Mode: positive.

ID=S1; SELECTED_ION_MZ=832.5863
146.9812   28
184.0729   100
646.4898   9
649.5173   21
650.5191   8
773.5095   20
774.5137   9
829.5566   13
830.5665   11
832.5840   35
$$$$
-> Tentative composition C46H84NNaO8P+. Class: Glycerophospholipids. Confidence 0.61. RT = 527 s.
Fragment ions: 146.9812: C2H5NaO4P+; 773.5095: C43H75NaO8P+; 832.5840: C46H84NNaO8P+ precursor

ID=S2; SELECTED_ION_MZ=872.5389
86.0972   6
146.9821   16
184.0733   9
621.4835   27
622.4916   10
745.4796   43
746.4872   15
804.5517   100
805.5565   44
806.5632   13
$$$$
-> Tentative composition C47H80NNaO10P+. This ion alone may not settle the call. Confidence 0.60. RT = 545 s.
Fragment ions: 86.0972: C5H12N+; 146.9821: C2H5NaO4P+

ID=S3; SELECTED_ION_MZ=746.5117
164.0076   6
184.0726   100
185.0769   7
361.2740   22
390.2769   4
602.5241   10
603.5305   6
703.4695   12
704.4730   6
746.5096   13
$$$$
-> Tentative composition C41H74NNaO7P+. Confidence 0.59. RT = 509 s.
Fragment ions: 164.0076: C2H8NNaO4P+; 703.4695: C39H69NaO7P+; 746.5096: C41H74NNaO7P+ precursor

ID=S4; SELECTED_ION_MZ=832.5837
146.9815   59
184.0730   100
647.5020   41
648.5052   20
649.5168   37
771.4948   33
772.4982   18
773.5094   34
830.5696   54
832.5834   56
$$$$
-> Probably PC 40:7, C48H82NO8P, as [M+H]+. This scan alone may not settle the call. Confidence 0.79. RT = 535 s.
Fragment ions: 184.0730: C5H15NO4P+; 773.5094: C45H74O8P+; 832.5834: C48H83NO8P+ precursor

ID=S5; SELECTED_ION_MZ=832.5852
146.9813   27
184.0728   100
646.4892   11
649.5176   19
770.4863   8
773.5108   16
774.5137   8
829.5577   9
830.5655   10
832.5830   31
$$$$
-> Tentative composition C46H84NNaO8P+. Class: Glycerophospholipids. Confidence 0.61. RT = 526 s.
Fragment ions: 146.9813: C2H5NaO4P+; 773.5108: C43H75NaO8P+; 832.5830: C46H84NNaO8P+ precursor

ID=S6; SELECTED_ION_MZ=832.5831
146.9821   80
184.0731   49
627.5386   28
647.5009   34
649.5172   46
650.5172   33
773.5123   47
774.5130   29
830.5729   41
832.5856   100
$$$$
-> Tentative composition C46H84NNaO8P+. Class: Glycerophospholipids. Confidence 0.61. RT = 589 s.
Fragment ions: 146.9821: C2H5NaO4P+; 773.5123: C43H75NaO8P+; 774.5130: C43H76NaO8P+•; 832.5856: C46H84NNaO8P+ precursor

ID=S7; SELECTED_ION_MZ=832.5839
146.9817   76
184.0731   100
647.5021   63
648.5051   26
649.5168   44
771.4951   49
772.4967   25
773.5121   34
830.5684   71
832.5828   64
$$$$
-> Probably PC 40:7, C48H82NO8P, as [M+H]+. This scan alone may not settle the call. Confidence 0.77. RT = 537 s.
Fragment ions: 184.0731: C5H15NO4P+; 773.5121: C45H74O8P+; 832.5828: C48H83NO8P+ precursor

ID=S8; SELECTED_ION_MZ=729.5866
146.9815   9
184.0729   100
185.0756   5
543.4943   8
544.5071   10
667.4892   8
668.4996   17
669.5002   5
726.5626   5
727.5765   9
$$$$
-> A weak lead: SM 36:2;O2, C41H81N2O6P, [M+H]+. Confidence 0.61. RT = 513 s.
Fragment ions: 184.0729: C5H15NO4P+; 543.4943: C33H68O3P+

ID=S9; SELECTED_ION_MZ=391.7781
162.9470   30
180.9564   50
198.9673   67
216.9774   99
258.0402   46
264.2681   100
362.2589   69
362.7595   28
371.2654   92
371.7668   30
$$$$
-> Formula: undetermined. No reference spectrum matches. RT = 482 s

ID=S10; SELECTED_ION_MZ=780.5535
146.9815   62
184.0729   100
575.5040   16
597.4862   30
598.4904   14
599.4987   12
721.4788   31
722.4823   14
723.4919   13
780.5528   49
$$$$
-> Tentative composition C42H80NNaO8P+. Class: Glycerophospholipids. Confidence 0.62. RT = 558 s.
Fragment ions: 146.9815: C2H5NaO4P+; 721.4788: C39H71NaO8P+; 723.4919: C39H73NaO8P+; 780.5528: C42H80NNaO8P+ precursor

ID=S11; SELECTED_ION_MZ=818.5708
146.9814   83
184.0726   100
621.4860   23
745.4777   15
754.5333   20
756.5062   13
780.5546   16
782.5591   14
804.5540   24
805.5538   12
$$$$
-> Tentative composition C45H82NNaO8P+. Class: Glycerophospholipids. Confidence 0.80. RT = 558 s.
Fragment ions: 146.9814: C2H5NaO4P+; 745.4777: C41H71NaO8P+; 754.5333: C40H78NNaO8P+; 804.5540: C44H80NNaO8P+

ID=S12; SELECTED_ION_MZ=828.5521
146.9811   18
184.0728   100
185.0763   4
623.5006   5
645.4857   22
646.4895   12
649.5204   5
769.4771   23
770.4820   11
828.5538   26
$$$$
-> Tentative composition C46H80NNaO8P+. Class: Glycerophospholipids. Confidence 0.89. RT = 498 s.
Fragment ions: 146.9811: C2H5NaO4P+; 769.4771: C43H71NaO8P+; 828.5538: C46H80NNaO8P+ precursor

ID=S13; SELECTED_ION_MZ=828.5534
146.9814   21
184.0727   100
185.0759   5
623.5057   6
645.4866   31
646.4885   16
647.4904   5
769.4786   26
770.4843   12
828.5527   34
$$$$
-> Tentative composition C46H80NNaO8P+. Class: Glycerophospholipids. Confidence 0.89. RT = 504 s.
Fragment ions: 146.9814: C2H5NaO4P+; 769.4786: C43H71NaO8P+; 828.5527: C46H80NNaO8P+ precursor

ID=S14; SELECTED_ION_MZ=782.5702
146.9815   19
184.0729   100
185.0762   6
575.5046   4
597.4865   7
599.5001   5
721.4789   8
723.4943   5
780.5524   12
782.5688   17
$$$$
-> Tentative composition C44H81NO8P+. Class: Glycerophospholipids. Confidence 0.70. RT = 553 s.
Fragment ions: 184.0729: C5H15NO4P+; 575.5046: C37H67O4+; 723.4943: C41H72O8P+; 782.5688: C44H81NO8P+ precursor

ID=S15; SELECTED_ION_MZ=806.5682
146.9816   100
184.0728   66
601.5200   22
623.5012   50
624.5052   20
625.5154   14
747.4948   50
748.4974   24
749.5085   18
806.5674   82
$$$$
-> Tentative composition C44H82NNaO8P+. Class: Glycerophospholipids. Confidence 0.74. RT = 574 s.
Fragment ions: 146.9816: C2H5NaO4P+; 747.4948: C41H73NaO8P+; 749.5085: C41H75NaO8P+; 806.5674: C44H82NNaO8P+ precursor

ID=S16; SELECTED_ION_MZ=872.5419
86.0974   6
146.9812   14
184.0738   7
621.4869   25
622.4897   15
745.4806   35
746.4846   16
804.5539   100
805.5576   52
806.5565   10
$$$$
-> Tentative composition C47H80NNaO10P+. This ion alone may not settle the call. Confidence 0.60. RT = 547 s.
Fragment ions: 86.0974: C5H12N+; 146.9812: C2H5NaO4P+; 805.5576: C46H80NO8P+•

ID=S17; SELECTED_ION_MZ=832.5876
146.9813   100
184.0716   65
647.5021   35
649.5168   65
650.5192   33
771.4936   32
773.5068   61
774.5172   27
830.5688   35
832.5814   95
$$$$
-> Tentative composition C46H84NNaO8P+. Class: Glycerophospholipids. Confidence 0.61. RT = 591 s.
Fragment ions: 146.9813: C2H5NaO4P+; 773.5068: C43H75NaO8P+; 774.5172: C43H76NaO8P+•; 832.5814: C46H84NNaO8P+ precursor

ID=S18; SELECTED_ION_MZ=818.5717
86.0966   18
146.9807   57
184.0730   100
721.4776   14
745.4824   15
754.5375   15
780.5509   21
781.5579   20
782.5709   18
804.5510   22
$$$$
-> Tentative composition C47H81NO8P+. Class: Glycerophospholipids. Confidence 0.79. RT = 560 s.
Fragment ions: 86.0966: C5H12N+; 184.0730: C5H15NO4P+; 721.4776: C41H70O8P+; 745.4824: C43H70O8P+; 754.5375: C42H77NO8P+; 780.5509: C44H79NO8P+; 804.5510: C46H79NO8P+

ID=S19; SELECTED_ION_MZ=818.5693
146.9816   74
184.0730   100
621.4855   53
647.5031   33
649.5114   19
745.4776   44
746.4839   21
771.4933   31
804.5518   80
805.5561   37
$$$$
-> Tentative composition C45H82NNaO8P+. Class: Glycerophospholipids. Confidence 0.80. RT = 542 s.
Fragment ions: 146.9816: C2H5NaO4P+; 745.4776: C41H71NaO8P+; 804.5518: C44H80NNaO8P+

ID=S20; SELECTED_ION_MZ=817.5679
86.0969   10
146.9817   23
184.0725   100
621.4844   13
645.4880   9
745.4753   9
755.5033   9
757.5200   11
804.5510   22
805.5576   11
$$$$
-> Tentative composition C43H82N2O10P+. RT = 523 s.
Fragment ions: 86.0969: C5H12N+; 184.0725: C5H15NO4P+; 645.4880: C36H70O7P+; 745.4753: C38H70N2O10P+; 755.5033: C40H72N2O9P+

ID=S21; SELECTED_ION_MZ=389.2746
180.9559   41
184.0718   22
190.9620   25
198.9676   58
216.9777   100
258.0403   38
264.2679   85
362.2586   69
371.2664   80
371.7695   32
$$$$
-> Formula: undetermined. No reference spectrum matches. RT = 485 s

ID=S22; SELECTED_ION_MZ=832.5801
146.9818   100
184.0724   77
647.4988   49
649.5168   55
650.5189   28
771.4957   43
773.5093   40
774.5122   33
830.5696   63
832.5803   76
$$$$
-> Tentative composition C48H83NO8P+. This scan alone may not settle the call. Confidence 0.72. RT = 584 s.
Fragment ions: 184.0724: C5H15NO4P+; 647.4988: C36H72O7P+; 773.5093: C45H74O8P+; 774.5122: C44H73NO8P+; 832.5803: C48H83NO8P+ precursor

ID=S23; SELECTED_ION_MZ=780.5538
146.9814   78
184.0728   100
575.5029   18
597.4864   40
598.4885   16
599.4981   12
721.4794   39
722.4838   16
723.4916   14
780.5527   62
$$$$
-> Tentative composition C42H80NNaO8P+. Class: Glycerophospholipids. Confidence 0.62. RT = 592 s.
Fragment ions: 146.9814: C2H5NaO4P+; 721.4794: C39H71NaO8P+; 723.4916: C39H73NaO8P+; 780.5527: C42H80NNaO8P+ precursor

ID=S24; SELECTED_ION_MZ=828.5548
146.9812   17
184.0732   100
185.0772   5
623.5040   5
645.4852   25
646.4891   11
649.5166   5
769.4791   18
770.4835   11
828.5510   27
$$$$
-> Tentative composition C46H80NNaO8P+. Class: Glycerophospholipids. Confidence 0.89. RT = 500 s.
Fragment ions: 146.9812: C2H5NaO4P+; 769.4791: C43H71NaO8P+; 770.4835: C43H72NaO8P+•; 828.5510: C46H80NNaO8P+ precursor

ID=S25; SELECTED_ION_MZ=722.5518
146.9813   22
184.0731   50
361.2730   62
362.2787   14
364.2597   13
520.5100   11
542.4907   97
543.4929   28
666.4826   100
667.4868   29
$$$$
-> Precursor loses C6H12O6 to 542.4907. Formula: undetermined. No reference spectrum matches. RT = 482 s

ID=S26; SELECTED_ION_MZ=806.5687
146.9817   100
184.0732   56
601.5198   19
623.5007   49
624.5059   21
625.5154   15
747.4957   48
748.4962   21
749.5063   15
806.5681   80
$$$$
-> Composition C46H81NO8P+; not identified further. Class: Glycerophospholipids. Confidence 0.95. RT = 576 s.
Fragment ions: 184.0732: C5H15NO4P+; 601.5198: C39H69O4+; 747.4957: C43H72O8P+; 806.5681: C46H81NO8P+ precursor

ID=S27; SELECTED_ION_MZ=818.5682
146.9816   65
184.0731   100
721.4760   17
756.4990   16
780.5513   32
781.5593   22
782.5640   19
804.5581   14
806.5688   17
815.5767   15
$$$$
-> Tentative composition C47H81NO8P+. Class: Glycerophospholipids. Confidence 0.74. RT = 564 s.
Fragment ions: 184.0731: C5H15NO4P+; 756.4990: C44H71NO7P+; 780.5513: C44H79NO8P+; 804.5581: C46H79NO8P+

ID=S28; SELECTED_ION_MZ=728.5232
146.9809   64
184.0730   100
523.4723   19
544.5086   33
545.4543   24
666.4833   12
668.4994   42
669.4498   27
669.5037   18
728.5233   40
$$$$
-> Tentative composition C38H76NNaO8P+. Class: Glycerophospholipids. Confidence 0.75. RT = 530 s.
Fragment ions: 146.9809: C2H5NaO4P+; 668.4994: C36H72NNaO6P+; 669.4498: C35H67NaO8P+; 728.5233: C38H76NNaO8P+ precursor

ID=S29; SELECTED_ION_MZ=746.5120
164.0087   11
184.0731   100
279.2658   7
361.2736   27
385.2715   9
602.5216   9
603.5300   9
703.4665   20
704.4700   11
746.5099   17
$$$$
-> Tentative composition C41H74NNaO7P+. Confidence 0.59. RT = 487 s.
Fragment ions: 164.0087: C2H8NNaO4P+; 279.2658: C17H36NaO+; 703.4665: C39H69NaO7P+; 746.5099: C41H74NNaO7P+ precursor

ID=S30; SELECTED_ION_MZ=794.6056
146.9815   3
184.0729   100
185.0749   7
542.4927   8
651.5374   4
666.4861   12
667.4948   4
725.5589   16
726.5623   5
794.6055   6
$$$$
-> Ion C46H85NO7P+, likely [M+H]+ of C46H84NO7P; structure open. Class: Glycerophospholipids. Confidence 0.94. RT = 492 s.
Fragment ions: 184.0729: C5H15NO4P+; 542.4927: C36H64NO2+; 666.4861: C38H69NO6P+; 794.6055: C46H85NO7P+ precursor

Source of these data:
Organism: Mus musculus
MS platform: impact
Preparation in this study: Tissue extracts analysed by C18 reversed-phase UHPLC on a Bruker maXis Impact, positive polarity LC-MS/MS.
Sample: method: C18 RP-UHPLC positive maXis Impact; material: vagina; treatment: GBS colonization
